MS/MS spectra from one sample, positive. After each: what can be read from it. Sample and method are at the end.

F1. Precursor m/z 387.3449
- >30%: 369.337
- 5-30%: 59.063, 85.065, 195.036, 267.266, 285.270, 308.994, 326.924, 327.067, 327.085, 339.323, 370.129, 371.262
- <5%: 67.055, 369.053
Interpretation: Precursor loses H2O to 369.337. Tentative composition C23H47O4+. This scan alone may not settle the call. Retention time: 247 s.

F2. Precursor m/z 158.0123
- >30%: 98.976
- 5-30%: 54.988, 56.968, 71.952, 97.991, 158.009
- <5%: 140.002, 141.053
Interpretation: Reads as inorganic or metal-containing ion. Retention time: 237 s.

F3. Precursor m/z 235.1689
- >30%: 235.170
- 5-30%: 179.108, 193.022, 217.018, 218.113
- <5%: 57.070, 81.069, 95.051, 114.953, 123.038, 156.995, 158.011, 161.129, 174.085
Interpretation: Precursor loses C4H8 to 179.108. Fragment formulas: 179.108 C11H15O2+, 81.069 C6H9+, 57.070 C4H9+. Tentatively 3,5-Ditert-butyl-4-hydroxybenzaldehyde, CC(C)(C)c1cc(C=O)cc(C(C)(C)C)c1O or a related isomer (C15H22O2, [M+H]+). Retention time: 237 s.

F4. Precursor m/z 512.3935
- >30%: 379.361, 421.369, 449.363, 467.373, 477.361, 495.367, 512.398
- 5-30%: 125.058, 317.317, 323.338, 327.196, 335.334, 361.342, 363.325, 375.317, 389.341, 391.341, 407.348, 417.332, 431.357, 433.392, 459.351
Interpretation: Precursor loses NH3 to 495.367, CH3NO to 467.373. Ion C29H54NO6+, likely [M+NH4]+ of C29H50O6; structure open. Retention time: 238 s.

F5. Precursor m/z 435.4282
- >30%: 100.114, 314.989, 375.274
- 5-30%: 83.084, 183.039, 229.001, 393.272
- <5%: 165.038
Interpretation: Tentative composition C28H55N2O+. This scan alone may not settle the call. Retention time: 238 s.

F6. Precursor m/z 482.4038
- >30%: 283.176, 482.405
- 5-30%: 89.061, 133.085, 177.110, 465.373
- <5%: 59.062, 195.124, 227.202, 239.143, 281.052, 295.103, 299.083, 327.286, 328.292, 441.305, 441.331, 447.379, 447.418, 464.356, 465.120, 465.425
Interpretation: Ion C25H56NO7+, likely [M+NH4]+ of C25H52O7; structure open. This scan alone may not settle the call. Retention time: 241 s.
Ranked candidates for C25H52O7 [M+NH4]+: CCCCCCCCCCCCCOCCOCCOCCOCCOCCOCCO (0.21); CCCCCCCCCCCC(C)OCCOCCOCCOCCOCCOCCO (in silico) (0.07); not listed (0.72)

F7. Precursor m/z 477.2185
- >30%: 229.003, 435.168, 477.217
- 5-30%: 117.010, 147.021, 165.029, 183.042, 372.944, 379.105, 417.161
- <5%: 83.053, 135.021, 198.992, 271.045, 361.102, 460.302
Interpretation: Tentative composition C22H39O7P2+. Likely class: Benzene and substituted derivatives. Retention time: 242 s.

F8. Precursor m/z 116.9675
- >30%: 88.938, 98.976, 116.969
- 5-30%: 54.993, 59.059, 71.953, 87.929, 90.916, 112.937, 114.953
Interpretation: Reads as inorganic or metal-containing ion. Retention time: 237 s.

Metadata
Source: Homo sapiens
Run details: clinical group: bipolar disorder (type I); method: positive mode QTOF; material: fasted plasma
Project: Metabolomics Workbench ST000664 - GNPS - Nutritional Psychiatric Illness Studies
